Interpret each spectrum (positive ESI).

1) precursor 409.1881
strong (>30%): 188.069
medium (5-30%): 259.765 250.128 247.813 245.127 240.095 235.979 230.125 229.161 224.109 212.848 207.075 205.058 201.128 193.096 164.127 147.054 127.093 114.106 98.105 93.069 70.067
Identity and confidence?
Best ion formula, uncertain: C22H25N4O4+. This scan alone may not settle the call. Retention time: 2.5 min.

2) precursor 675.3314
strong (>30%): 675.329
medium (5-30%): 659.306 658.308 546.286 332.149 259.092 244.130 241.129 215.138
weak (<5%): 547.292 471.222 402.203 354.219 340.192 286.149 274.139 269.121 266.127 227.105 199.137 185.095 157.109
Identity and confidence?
Losses from the precursor: C5H7NO3 to 546.286. No confident formula. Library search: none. Retention time: 2.7 min.

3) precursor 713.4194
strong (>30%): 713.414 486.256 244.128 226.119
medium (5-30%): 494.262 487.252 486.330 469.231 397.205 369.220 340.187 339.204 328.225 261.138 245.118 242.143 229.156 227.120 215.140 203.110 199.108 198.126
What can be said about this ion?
Likely formula C32H56N8O10 ([M+H]+, ion C32H57N8O10+). This scan alone may not settle the call. Confidence 0.81. Retention time: 3.1 min.
Peaks: 198.126 C14H16N+ | 199.108 C9H15N2O3+ | 229.156 C11H21N2O3+ | 261.138 C18H17N2+ | 469.231 C21H33N4O8+ | 486.256 C21H36N5O8+ | 494.262 C23H36N5O7+ | 713.414 precursor

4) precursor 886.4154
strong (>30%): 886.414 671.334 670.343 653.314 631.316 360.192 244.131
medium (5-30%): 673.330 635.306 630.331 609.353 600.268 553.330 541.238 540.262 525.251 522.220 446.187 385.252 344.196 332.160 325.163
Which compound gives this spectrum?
Likely formula C37H59N9O16 ([M+H]+, ion C37H60N9O16+). This scan alone may not settle the call. Confidence 0.74. Retention time: 3.1 min.

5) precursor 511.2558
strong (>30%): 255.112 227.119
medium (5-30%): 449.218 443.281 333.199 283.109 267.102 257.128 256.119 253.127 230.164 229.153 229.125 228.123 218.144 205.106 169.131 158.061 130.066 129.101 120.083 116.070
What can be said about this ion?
Likely formula C27H34N4O6 ([M+H]+, ion C27H35N4O6+). This scan alone may not settle the call. Confidence 0.89. Retention time: 4.7 min.
Peaks: 116.070 C5H10NO2+ | 129.101 C6H13N2O+ | 158.061 C10H8NO+ | 227.119 C14H15N2O+ | 229.153 C11H21N2O3+ | 230.164 C14H20N3+ | 253.127 C11H17N4O3+ | 255.112 C15H15N2O2+ | 257.128 C15H17N2O2+ | 267.102 C17H15O3+ | 333.199 C15H29N2O6+ | 449.218 C25H29N4O4+

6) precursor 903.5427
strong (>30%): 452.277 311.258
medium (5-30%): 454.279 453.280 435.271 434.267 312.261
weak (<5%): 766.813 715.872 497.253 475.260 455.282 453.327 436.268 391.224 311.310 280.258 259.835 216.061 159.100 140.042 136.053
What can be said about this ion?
Best ion formula, uncertain: C42H85N2O14P2+. Confidence 0.82. Retention time: 6.3 min.
Peaks: 216.061 C5H15NO6P+

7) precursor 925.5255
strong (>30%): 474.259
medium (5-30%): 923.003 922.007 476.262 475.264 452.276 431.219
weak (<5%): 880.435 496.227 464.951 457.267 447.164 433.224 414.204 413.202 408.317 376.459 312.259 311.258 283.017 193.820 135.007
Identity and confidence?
A weak lead: LPE 16:1, C21H42NO7P, [2M+Na]+. Another ion of the same compound would help confirm this. Confidence 0.51. Retention time: 6.3 min.

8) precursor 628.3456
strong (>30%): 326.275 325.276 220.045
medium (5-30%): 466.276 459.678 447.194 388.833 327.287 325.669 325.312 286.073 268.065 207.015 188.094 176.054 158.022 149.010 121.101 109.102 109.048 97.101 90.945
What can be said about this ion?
By mass alone: 121.101 C9H13+, 109.102 C8H13+, 109.048 C3H9O4+, 97.101 C7H13+. No confident formula. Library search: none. Retention time: 6.4 min.

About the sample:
Source given for the study: Homo sapiens
Instrument: maXis
Preparation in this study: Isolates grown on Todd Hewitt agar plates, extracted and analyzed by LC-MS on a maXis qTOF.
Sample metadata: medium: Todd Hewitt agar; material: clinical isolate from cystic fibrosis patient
Project: CF Strains Todd Hewitt Agar
Repository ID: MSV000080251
